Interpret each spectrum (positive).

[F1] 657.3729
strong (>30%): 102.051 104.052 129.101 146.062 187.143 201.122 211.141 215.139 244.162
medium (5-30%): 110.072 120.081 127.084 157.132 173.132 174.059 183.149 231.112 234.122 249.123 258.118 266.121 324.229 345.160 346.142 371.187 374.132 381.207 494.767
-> Small ions: 173.132 C13H17+. Retention 290 s.

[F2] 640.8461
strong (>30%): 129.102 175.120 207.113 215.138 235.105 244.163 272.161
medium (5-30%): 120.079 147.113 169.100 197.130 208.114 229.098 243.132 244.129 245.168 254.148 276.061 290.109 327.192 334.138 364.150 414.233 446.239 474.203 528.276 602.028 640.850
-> Small ions: 169.100 C13H13+. Retention 259 s.

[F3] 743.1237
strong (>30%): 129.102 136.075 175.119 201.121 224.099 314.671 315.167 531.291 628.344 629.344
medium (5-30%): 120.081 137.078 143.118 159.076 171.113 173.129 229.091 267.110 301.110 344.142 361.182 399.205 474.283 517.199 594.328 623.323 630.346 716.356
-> Small ions: 159.076 C6H11N2O3+. Retention 292 s.

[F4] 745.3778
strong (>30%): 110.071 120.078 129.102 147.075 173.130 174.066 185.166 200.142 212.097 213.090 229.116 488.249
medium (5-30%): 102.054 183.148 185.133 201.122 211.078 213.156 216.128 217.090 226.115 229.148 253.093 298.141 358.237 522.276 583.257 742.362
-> Small ions: 147.075 C5H11N2O3+, 102.054 C4H8NO2+. Retention 361 s.

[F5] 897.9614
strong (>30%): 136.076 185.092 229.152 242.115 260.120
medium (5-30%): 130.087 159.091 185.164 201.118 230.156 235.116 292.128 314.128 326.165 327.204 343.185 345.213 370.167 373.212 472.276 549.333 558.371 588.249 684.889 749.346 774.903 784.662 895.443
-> Small ions: 159.091 C10H11N2+, 136.076 C8H10NO+. Possible markers: 159.091 (tryptophan immonium), 136.076 (tyrosine immonium). Retention 273 s.

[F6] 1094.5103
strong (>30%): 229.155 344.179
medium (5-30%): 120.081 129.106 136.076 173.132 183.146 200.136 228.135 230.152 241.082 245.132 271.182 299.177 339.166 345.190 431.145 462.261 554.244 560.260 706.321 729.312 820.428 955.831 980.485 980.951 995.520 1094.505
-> Small ions: 173.132 C13H17+. Retention 359 s.

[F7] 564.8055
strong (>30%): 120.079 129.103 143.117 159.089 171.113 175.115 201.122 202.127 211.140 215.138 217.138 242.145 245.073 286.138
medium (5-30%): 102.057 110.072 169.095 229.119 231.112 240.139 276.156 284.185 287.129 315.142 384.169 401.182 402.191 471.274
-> No confident match or formula. Retention 269 s.

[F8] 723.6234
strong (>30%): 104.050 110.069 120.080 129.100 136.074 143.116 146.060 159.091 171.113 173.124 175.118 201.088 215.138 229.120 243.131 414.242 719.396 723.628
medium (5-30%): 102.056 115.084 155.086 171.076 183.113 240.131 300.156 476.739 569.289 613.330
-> Small ions: 171.076 C7H11N2O3+, 159.091 C10H11N2+, 104.050 C7H6N+. Possible markers: 159.091 (tryptophan immonium). Retention 323 s.

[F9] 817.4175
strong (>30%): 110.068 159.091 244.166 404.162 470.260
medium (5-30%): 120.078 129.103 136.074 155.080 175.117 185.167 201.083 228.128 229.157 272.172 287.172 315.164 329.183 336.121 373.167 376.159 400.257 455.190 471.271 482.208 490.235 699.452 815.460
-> Small ions: 159.091 C10H11N2+. Possible markers: 159.091 (tryptophan immonium). Retention 286 s.

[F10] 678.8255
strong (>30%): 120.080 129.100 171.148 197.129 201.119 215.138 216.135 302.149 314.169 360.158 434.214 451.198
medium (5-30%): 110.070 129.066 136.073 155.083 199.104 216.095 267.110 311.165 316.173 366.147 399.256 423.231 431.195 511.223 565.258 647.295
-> Small ions: 110.070 C5H8N3+. Possible markers: 110.070 (histidine immonium). Retention 296 s.

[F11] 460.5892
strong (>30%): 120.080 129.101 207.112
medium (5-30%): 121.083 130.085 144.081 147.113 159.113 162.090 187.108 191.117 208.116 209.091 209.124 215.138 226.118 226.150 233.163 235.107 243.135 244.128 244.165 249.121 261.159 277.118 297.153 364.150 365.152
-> Small ions: 144.081 C10H10N+. Retention 277 s.

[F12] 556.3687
strong (>30%): 187.142 201.124 [C12H15N3+•] 229.154 [C11H21N2O3+]
medium (5-30%): 110.071 [C5H8N3+] 120.078 129.101 136.073 155.079 [C5H9N5O+•] 156.086 157.133 [C8H17N2O+] 159.085 183.150 [C10H19N2O+] 186.130 212.097 215.138 [C10H19N2O3+] 223.106 229.116 230.116 [C14H16NO2+] 233.164 [C14H21N2O+] 274.119 300.147 [C20H18N3+] 303.177 355.193 357.175 [C15H25N4O6+] 400.256 [C18H34N5O5+] 427.257 [C25H35N2O4+] 437.231 464.220
-> Best ion formula, uncertain: C27H50N5O7+. Retention 284 s.

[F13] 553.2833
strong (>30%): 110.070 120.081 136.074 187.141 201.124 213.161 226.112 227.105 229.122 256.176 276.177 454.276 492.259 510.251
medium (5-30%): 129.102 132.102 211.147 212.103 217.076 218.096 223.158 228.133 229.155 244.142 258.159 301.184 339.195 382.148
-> Small ions: 132.102 C6H14NO2+, 110.070 C5H8N3+. Possible markers: 110.070 (histidine immonium). Retention 257 s.

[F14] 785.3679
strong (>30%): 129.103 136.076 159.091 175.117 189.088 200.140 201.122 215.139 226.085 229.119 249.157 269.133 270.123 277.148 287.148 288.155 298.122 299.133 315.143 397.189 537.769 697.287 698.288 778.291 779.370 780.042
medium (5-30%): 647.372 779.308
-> Small ions: 136.076 C8H10NO+. Possible markers: 136.076 (tyrosine immonium). Retention 298 s.

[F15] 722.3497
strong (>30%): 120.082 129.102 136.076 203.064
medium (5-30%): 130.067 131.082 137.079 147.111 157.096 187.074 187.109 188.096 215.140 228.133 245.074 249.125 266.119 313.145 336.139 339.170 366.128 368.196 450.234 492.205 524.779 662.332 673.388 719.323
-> Small ions: 147.111 C6H15N2O2+, 136.076 C8H10NO+. Possible markers: 136.076 (tyrosine immonium). Retention 333 s.

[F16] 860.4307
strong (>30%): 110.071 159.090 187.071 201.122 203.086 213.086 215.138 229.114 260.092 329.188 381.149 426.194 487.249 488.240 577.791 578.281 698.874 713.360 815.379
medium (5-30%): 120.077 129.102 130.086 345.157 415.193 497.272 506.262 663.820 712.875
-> Small ions: 130.086 C6H12NO2+. Retention 280 s.

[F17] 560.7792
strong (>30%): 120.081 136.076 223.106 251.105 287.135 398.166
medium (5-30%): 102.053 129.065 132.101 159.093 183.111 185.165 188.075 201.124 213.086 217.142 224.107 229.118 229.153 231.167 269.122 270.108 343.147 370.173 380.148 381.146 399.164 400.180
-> Small ions: 136.076 C8H10NO+. Possible markers: 136.076 (tyrosine immonium). Retention 282 s.

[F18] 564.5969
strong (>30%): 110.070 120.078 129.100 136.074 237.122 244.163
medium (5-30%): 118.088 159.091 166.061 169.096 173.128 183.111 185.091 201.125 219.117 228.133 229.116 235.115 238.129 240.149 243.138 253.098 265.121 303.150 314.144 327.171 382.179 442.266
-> Unknown. Retention 256 s.

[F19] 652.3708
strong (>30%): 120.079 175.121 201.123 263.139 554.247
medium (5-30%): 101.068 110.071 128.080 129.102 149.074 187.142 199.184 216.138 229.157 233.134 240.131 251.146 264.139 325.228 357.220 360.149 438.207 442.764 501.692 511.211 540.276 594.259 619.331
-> No annotation. Retention 363 s.

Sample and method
Organism or sample type: Mus musculus
MS platform: maXis
Preparation in this study: Aqueous and organic extraction fractions; LC-MS on a Bruker maXis QTOF.
Sample: extract: aqueous
Project: Mouse dataset
